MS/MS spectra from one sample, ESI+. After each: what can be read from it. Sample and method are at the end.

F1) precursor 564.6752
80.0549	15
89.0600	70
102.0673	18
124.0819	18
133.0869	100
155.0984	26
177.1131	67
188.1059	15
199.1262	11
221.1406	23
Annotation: Fragments with one fitting formula: 89.0600 C4H9O2+. Possible markers: 89.0600 (polyethylene glycol unit). RT = 3.9 min

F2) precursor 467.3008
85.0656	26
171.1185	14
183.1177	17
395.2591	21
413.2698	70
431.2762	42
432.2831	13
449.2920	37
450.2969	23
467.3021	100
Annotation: Ion formula probably C26H43O7+. Class: Steroids and steroid derivatives. Confidence 0.88. RT = 3.9 min.
Peaks: 467.3021 C26H43O7+ (precursor); 450.2969 C26H42O6+•; 431.2762 C26H39O5+ (2 H2O lost); 413.2698 C26H37O4+ (3 H2O lost); 395.2591 C26H35O3+ (H8O4 lost); 85.0656 C5H9O+

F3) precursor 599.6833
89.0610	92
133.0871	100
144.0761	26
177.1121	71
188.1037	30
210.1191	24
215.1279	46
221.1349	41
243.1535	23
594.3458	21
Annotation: Fragments with one fitting formula: 144.0761 C5H10N3O2+. RT = 3.9 min

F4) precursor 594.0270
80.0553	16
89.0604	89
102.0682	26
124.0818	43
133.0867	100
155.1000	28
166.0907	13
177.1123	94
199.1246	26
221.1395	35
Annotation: Fragments with one fitting formula: 89.0604 C4H9O2+. Possible markers: 89.0604 (polyethylene glycol unit). RT = 3.9 min

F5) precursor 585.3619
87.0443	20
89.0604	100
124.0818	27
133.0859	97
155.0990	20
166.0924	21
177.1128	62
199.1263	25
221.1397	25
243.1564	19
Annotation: Fragments with one fitting formula: 89.0604 C4H9O2+, 87.0443 C4H7O2+. Possible markers: 89.0604 (polyethylene glycol unit). RT = 3.9 min

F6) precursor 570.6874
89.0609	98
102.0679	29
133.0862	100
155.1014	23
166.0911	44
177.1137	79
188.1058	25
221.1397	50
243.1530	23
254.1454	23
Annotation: Unassigned. RT = 3.9 min

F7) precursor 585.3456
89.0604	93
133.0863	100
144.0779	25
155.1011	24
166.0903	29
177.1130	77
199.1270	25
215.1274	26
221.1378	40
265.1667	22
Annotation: C27H53O13+; most likely C27H52O13 as [M+H]+. No structure assigned. A better scan would help confirm this. Confidence 0.70. RT = 3.9 min.
Peaks: 221.1378 C10H21O5+; 215.1274 C11H19O4+; 89.0604 C4H9O2+
Candidates for C27H52O13 [M+H]+, with the chance of each: C#CCOCCOCCOCCOCCOCCOCCOCCOCCOCCOCCOCCOCCO (24%); none of these (76%)

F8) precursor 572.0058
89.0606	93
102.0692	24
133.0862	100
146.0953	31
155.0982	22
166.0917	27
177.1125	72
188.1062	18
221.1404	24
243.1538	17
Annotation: Fragments with one fitting formula: 146.0953 C10H12N+. RT = 3.9 min

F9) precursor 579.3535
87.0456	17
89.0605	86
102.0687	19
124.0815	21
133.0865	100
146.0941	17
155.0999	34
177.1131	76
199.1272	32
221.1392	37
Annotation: Ion formula probably C32H51O9+. A better scan would help confirm this. Confidence 0.86. RT = 3.9 min

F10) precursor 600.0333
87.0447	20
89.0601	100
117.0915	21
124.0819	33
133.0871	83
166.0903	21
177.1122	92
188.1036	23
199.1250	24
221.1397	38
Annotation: Fragments with one fitting formula: 117.0915 C6H13O2+, 89.0601 C4H9O2+, 87.0447 C4H7O2+. Possible markers: 89.0601 (polyethylene glycol unit). RT = 3.9 min

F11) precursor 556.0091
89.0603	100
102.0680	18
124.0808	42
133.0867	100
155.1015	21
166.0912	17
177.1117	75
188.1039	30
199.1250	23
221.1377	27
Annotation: Fragments with one fitting formula: 89.0603 C4H9O2+. Possible markers: 89.0603 (polyethylene glycol unit). RT = 3.9 min

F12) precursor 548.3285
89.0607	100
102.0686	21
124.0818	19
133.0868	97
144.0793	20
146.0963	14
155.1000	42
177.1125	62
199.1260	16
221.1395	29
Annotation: Ion formula probably C23H50NO13+. A better scan would help confirm this. RT = 3.9 min

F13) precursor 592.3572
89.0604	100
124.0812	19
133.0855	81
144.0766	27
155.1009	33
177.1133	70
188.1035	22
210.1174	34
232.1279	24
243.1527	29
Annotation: Fragments with one fitting formula: 89.0604 C4H9O2+. Possible markers: 89.0604 (polyethylene glycol unit). RT = 3.9 min

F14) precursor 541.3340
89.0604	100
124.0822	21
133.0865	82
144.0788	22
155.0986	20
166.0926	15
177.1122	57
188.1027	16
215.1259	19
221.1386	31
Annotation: Fragments with one fitting formula: 89.0604 C4H9O2+. Possible markers: 89.0604 (polyethylene glycol unit). RT = 3.9 min

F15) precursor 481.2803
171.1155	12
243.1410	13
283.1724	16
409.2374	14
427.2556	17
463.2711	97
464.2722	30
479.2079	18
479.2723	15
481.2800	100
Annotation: Ion formula probably C26H41O8+. A better scan would help confirm this. RT = 3.9 min

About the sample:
Organism: Homo sapiens
Acquired on: maXis
Study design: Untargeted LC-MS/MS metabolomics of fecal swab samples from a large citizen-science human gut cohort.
Material: feces
Extract: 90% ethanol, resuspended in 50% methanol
Data set: AmericanGut3K dataset
